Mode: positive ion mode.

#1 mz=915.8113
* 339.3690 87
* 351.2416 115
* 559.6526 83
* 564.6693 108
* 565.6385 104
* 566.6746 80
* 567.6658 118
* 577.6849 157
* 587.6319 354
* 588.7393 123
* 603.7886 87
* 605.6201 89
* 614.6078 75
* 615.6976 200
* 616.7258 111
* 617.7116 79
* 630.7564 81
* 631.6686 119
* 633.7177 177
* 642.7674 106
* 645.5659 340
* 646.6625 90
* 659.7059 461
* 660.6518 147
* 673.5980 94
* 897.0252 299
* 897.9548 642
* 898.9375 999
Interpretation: Ion formula probably C57H107N2O6+. Another ion of the same compound would help confirm this. Observed at 70.5 min.

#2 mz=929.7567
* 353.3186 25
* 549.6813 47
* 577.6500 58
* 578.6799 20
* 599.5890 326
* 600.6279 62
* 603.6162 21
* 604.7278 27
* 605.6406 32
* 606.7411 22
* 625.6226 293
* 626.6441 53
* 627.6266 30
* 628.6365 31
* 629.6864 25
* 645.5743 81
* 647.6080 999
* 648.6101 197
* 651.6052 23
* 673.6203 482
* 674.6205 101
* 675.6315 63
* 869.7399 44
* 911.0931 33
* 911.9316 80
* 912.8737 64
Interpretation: The ion is C59H102NaO6+. A better scan would help confirm this. Observed at 70.6 min.

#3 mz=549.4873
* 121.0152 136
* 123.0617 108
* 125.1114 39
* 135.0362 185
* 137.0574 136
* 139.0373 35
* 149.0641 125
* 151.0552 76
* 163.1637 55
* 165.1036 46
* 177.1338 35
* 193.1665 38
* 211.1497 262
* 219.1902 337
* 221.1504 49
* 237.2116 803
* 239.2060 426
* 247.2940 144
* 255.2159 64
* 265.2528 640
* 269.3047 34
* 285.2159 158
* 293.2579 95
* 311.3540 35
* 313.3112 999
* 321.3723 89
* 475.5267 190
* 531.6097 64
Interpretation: Ion formula probably C35H65O4+. Observed at 70.6 min.

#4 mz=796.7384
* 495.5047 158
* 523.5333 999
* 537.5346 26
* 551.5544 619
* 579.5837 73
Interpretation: The ion is C49H98NO6+. A better scan would help confirm this. Confidence 0.94. Observed at 70.6 min.

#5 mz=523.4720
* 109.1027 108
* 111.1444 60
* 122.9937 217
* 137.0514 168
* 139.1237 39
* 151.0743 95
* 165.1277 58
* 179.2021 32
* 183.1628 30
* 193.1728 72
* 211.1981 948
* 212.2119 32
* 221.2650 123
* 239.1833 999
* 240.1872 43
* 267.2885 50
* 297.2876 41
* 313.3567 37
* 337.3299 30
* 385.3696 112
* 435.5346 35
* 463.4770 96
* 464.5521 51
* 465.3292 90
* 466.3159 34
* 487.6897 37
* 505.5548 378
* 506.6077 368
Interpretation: The ion is C33H63O4+. A better scan would help confirm this. Observed at 70.7 min.

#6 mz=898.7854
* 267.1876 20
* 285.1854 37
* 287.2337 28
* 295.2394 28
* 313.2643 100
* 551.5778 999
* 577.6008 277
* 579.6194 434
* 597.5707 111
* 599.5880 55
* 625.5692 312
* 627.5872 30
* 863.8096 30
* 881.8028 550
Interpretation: Ion formula probably C57H104NO6+. Observed at 70.7 min.

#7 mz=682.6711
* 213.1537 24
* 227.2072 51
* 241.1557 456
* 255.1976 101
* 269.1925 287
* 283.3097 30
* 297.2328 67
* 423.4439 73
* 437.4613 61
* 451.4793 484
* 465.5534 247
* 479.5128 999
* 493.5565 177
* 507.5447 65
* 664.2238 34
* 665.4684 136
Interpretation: Ion formula probably C43H88NO4+. A better scan would help confirm this. Much of the strong signal is not assigned to this ion. Observed at 70.7 min.

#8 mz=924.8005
* 295.2358 26
* 313.2590 67
* 339.2861 21
* 577.5812 999
* 578.2213 30
* 579.6102 175 [C39H79O2+]
* 603.5990 101
* 605.6288 211
* 623.5681 74
* 625.5686 190
* 651.5878 149
* 889.9612 29
* 907.8370 462
Interpretation: Ion formula probably C59H106NO6+. A better scan would help confirm this. Confidence 0.83. Observed at 70.8 min.

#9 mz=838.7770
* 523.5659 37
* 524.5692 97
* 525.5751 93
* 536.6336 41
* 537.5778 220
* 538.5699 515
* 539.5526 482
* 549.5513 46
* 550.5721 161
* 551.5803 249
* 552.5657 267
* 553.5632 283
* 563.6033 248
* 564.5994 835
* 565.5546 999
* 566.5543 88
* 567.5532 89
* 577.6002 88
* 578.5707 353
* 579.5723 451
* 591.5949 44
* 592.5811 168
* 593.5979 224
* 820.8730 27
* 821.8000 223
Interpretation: Ion formula probably C52H102NO6+. The selected precursor is its M+2 isotope peak. Observed at 70.8 min.

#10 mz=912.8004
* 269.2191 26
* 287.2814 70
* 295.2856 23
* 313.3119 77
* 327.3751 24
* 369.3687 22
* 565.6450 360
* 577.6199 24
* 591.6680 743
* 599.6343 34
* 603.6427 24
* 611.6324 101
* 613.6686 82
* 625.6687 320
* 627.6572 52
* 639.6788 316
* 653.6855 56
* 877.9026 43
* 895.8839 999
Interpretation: The ion is C58H106NO6+. A better scan would help confirm this. Observed at 70.8 min.

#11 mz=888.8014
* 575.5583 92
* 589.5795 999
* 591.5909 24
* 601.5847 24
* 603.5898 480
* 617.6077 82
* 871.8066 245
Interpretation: Ion formula probably C56H106NO6+. Confidence 0.66. Observed at 70.8 min.

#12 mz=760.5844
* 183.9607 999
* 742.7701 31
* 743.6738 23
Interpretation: Ion formula probably C42H83NO8P+. A better scan would help confirm this. Much of the strong signal is not assigned to this ion. Observed at 70.9 min.

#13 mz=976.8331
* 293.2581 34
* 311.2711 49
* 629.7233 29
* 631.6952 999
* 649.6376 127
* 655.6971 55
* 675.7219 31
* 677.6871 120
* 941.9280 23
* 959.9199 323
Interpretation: Ion formula probably C63H110NO6+. A better scan would help confirm this. Observed at 70.9 min.

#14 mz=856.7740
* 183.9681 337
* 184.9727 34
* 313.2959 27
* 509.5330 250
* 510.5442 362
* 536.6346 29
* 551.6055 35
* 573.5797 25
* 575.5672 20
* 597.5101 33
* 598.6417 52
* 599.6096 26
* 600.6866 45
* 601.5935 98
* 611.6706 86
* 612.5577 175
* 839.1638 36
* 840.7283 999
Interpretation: Ion formula probably C55H102NO5+. A better scan would help confirm this. Much of the strong signal is not assigned to this ion. Observed at 71.0 min.

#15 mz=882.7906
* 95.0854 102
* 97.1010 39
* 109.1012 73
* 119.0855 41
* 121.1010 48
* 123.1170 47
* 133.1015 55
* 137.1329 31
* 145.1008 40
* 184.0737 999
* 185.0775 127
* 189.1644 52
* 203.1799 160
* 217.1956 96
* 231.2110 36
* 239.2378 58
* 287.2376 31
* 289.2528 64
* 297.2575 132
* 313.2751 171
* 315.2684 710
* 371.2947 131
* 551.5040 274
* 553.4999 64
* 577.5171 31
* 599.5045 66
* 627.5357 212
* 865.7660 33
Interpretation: Low-mass fragments fit 133.1015 C10H13+, 109.1012 C8H13+, 95.0854 C7H11+. Observed at 71.0 min.

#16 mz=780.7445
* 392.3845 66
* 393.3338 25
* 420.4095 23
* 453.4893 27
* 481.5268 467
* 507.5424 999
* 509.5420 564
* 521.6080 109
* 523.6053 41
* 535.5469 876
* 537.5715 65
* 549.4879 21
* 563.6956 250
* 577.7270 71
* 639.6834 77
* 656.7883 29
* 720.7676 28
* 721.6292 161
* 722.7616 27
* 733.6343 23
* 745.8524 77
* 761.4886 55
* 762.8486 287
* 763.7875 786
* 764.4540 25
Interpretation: Ion formula probably C49H98NO5+. Observed at 71.0 min.

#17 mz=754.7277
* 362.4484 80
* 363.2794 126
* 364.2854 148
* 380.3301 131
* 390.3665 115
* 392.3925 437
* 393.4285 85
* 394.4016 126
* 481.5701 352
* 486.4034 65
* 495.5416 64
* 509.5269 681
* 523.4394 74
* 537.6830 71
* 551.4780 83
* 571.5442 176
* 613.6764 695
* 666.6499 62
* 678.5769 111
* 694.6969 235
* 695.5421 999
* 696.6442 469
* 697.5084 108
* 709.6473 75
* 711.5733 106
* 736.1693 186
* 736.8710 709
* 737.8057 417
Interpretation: Ion formula probably C47H96NO5+. A better scan would help confirm this. Observed at 71.0 min.

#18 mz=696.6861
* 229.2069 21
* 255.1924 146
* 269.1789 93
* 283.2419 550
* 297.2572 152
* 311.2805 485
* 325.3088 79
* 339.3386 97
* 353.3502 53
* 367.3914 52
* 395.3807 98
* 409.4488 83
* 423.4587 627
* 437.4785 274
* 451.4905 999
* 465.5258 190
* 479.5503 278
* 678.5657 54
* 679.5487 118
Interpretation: Ion formula probably C44H90NO4+. A better scan would help confirm this. Observed at 71.1 min.

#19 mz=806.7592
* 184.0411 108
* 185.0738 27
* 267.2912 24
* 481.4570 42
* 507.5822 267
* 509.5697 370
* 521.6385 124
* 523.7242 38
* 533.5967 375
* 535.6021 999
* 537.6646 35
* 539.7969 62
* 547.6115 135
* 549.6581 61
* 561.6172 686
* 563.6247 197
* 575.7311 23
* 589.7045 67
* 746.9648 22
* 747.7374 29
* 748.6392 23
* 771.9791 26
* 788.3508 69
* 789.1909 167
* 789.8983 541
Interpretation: Ion formula probably C51H100NO5+. A better scan would help confirm this. Observed at 71.1 min.

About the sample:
Organism or sample type: Homo sapiens
MS platform: LTQ Orbitrap Velos
Time: 7 hours
Treatment: mock infection
Method: lipidomics, positive mode
Material: Calu-3 2B4 cells
Project: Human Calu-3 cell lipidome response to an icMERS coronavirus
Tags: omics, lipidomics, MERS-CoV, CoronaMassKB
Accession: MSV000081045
